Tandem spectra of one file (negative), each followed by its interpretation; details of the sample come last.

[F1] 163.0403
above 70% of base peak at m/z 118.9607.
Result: Ion formula probably C9H7O3-. This scan alone may not settle the call. Some main peaks are unassigned, so the spectrum may be mixed. Eluted at 56.1 min. CE 35.

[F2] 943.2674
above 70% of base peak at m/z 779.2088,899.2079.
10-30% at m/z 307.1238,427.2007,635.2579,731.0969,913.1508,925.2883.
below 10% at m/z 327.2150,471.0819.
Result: Ion formula probably C48H47O20-. This scan alone may not settle the call. Eluted at 56.2 min. CE 35.

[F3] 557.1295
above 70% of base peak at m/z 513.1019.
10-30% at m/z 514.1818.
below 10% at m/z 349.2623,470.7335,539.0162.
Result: Tentative formulas, best first: C27H25O13-, score 0.65. Top candidate: [M-H]- of C27H26O13. Eluted at 56.2 min. CE 35.

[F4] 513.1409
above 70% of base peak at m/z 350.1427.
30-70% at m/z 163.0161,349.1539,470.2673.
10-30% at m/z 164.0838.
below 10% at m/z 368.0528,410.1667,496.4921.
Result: Tentative formulas, best first: C18H31N2O11P2-, score 0.08. Eluted at 56.7 min. CE 35.

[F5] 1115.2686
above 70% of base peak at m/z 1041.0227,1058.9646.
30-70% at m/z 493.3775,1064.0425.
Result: Ion formula probably C54H51O26-. This scan alone may not settle the call. Some main peaks are unassigned, so the spectrum may be mixed. Eluted at 56.8 min. CE 35.

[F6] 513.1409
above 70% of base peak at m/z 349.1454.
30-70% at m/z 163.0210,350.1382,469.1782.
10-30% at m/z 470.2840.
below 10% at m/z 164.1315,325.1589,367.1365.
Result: Tentative formulas, best first: C28H22FN4O3S-, score 0.18. Eluted at 56.8 min. CE 35.

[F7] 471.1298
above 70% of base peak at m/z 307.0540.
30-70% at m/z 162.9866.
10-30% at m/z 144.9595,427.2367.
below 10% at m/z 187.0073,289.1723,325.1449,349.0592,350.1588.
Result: Composition C24H23O10-; not identified further. This scan alone may not settle the call. Some main peaks are unassigned, so the spectrum may be mixed. Eluted at 57.0 min. CE 35.

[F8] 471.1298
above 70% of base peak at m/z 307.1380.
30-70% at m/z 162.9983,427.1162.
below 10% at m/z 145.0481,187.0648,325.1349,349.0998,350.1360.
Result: Composition C24H23O10-; not identified further. This scan alone may not settle the call. Some main peaks are unassigned, so the spectrum may be mixed. Eluted at 57.1 min. CE 35.

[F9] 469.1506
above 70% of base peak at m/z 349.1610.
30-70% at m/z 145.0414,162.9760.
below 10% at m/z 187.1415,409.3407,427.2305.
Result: Tentative formulas, best first: C17H31N2O9P2-, score 0.24. Eluted at 57.2 min. CE 35.

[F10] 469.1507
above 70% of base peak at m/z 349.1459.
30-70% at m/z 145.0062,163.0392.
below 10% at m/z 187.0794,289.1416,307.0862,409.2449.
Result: No confident match or formula. Eluted at 57.2 min. CE 35.

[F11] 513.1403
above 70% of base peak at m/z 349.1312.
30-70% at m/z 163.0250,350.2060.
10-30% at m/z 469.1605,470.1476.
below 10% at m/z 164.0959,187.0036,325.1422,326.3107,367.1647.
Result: Tentative formulas, best first: C18H31N2O11P2-, score 0.23. Eluted at 57.5 min. CE 35.

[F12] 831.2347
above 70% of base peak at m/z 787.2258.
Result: Ion formula probably C39H43O20-. This scan alone may not settle the call. Some main peaks are unassigned, so the spectrum may be mixed. Eluted at 57.5 min. CE 35.

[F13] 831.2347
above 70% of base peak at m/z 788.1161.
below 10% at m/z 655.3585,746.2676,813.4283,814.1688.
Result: Ion formula probably C39H43O20-. This scan alone may not settle the call. Some main peaks are unassigned, so the spectrum may be mixed. Eluted at 57.5 min. CE 35.

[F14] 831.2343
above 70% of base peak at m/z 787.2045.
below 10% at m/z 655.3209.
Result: Ion formula probably C39H43O20-. This scan alone may not settle the call. Eluted at 57.5 min. CE 35.

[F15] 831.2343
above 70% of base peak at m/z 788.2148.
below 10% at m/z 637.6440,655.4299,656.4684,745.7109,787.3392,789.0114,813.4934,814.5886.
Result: Ion formula probably C39H43O20-. This scan alone may not settle the call. Eluted at 57.6 min. CE 35.
Peak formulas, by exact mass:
  788.2148 C37H40O19-•

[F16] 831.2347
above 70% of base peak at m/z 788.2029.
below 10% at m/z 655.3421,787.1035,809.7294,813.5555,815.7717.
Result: Ion formula probably C39H43O20-. This scan alone may not settle the call. Some main peaks are unassigned, so the spectrum may be mixed. Eluted at 57.6 min. CE 35.

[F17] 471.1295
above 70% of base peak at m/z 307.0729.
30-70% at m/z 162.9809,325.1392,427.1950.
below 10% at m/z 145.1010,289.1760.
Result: Tentative formulas, best first: C16H29N2O10P2-, score 0.78. Top candidate: [M-H]- of C16H30N2O10P2. Assuming C16H29N2O10P2-: assigned ions: 325.1392 C15H21N2O6-, 162.9809 C4H4O5P-. Eluted at 57.7 min. CE 35.

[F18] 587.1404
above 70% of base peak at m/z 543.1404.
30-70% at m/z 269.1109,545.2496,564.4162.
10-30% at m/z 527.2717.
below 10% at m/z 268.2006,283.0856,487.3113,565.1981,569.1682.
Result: Ion formula probably C28H27O14-. Another ion of the same compound would help confirm this. Some main peaks are unassigned, so the spectrum may be mixed. Eluted at 57.8 min. CE 35.

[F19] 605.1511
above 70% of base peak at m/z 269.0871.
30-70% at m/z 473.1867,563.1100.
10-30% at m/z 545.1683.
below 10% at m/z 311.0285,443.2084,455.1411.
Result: Ion formula probably C28H29O15-. This scan alone may not settle the call. Eluted at 57.8 min. CE 35.
Peak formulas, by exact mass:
  269.0871 C9H17O9-

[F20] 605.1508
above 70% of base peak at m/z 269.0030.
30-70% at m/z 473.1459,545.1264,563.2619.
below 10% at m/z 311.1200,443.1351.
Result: Composition C28H29O15-; not identified further. This scan alone may not settle the call. Some main peaks are unassigned, so the spectrum may be mixed. Eluted at 57.8 min. CE 35.

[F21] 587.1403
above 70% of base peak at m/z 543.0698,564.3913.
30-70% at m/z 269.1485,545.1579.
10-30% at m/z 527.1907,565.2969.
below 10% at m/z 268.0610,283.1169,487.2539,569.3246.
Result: Composition C28H27O14-; not identified further. Another ion of the same compound would help confirm this. Some main peaks are unassigned, so the spectrum may be mixed. Eluted at 57.9 min. CE 35.

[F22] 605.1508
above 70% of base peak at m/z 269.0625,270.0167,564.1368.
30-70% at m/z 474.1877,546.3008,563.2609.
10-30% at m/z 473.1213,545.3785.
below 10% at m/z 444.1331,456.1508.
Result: Ion formula probably C28H29O15-. This scan alone may not settle the call. Some main peaks are unassigned, so the spectrum may be mixed. Eluted at 57.9 min. CE 35.

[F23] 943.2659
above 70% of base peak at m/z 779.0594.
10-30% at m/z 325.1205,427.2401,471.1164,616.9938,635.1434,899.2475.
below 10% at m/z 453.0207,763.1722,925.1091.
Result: Ion formula probably C48H47O20-. This scan alone may not settle the call. Some main peaks are unassigned, so the spectrum may be mixed. Eluted at 58.5 min. CE 35.

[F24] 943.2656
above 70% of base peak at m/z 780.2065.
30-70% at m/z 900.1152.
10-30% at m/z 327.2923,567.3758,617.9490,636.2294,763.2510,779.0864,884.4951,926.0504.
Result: Ion formula probably C48H47O20-. Eluted at 58.5 min. CE 35.

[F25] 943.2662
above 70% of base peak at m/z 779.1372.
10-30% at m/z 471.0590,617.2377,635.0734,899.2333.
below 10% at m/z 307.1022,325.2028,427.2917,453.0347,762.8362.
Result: Ion formula probably C48H47O20-. This scan alone may not settle the call. Some main peaks are unassigned, so the spectrum may be mixed. Eluted at 58.6 min. CE 35.

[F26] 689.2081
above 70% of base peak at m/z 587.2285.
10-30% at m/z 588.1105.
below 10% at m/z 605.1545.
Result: Ion formula probably C33H37O16-. This scan alone may not settle the call. Some main peaks are unassigned, so the spectrum may be mixed. Eluted at 58.7 min. CE 35.

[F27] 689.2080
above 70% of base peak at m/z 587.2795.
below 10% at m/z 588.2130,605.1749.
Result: Ion formula probably C33H37O16-. This scan alone may not settle the call. Some main peaks are unassigned, so the spectrum may be mixed. Eluted at 58.7 min. CE 35.

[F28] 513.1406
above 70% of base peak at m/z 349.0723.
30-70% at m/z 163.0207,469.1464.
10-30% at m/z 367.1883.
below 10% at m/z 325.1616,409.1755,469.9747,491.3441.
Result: Composition C26H25O11-; not identified further. This scan alone may not settle the call. Eluted at 58.7 min. CE 35.

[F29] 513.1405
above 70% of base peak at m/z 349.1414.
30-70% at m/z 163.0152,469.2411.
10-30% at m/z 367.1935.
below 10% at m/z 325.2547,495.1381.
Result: Composition C26H25O11-; not identified further. This scan alone may not settle the call. Eluted at 58.7 min. CE 35.

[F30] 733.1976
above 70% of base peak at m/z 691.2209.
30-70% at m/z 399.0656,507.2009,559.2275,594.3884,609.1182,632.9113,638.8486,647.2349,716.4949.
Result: Ion formula probably C34H37O18-. Some main peaks are unassigned, so the spectrum may be mixed. Eluted at 58.7 min. CE 35.

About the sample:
Listed for the study as a whole: Petroselinum crispum, blank sample
Mass spectrometer: LTQ-FT (Thermo Fisher Scientific)
Run details: treatment: greenhouse grown, 34S labeled; cultivar: Paramount; tissue: shoot
Study: LC-MS analysis of parsley
